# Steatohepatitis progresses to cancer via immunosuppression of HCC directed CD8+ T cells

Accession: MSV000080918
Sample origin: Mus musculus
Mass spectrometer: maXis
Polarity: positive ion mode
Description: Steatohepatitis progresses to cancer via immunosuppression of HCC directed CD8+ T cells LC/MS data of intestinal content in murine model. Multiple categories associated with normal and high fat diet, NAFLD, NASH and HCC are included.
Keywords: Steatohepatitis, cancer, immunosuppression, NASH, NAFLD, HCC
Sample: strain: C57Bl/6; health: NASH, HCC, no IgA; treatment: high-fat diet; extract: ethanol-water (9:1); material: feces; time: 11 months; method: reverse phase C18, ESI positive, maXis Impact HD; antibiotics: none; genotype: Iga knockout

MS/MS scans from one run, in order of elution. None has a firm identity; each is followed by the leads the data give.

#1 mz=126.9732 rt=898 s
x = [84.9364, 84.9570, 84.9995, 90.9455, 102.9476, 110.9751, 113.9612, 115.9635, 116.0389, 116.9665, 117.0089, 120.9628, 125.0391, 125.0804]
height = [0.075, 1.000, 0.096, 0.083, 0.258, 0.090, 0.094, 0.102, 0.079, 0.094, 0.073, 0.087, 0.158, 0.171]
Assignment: Likely inorganic or metal-containing ion.

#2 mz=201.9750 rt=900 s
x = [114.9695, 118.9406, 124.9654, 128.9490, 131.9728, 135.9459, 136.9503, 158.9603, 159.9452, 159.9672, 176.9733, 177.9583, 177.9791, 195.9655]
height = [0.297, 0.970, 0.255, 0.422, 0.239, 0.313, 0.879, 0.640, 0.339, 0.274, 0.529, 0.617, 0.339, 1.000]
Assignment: Likely inorganic or metal-containing ion.

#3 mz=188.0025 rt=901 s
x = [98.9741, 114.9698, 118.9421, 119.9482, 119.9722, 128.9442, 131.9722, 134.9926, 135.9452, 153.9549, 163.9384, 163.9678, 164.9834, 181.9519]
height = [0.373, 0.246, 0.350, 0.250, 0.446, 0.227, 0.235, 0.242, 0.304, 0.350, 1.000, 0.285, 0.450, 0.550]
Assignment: Likely inorganic or metal-containing ion.

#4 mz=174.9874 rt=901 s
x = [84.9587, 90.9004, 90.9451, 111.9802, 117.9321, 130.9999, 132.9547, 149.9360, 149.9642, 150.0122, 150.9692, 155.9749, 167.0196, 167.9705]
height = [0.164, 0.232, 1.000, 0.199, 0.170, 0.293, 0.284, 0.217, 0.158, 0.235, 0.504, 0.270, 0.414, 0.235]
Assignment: Likely inorganic or metal-containing ion.

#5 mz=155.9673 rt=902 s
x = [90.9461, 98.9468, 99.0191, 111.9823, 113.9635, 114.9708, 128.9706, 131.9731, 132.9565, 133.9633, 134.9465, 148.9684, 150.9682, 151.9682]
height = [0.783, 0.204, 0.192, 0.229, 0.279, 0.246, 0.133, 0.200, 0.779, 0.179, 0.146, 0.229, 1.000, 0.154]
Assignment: Likely inorganic or metal-containing ion.
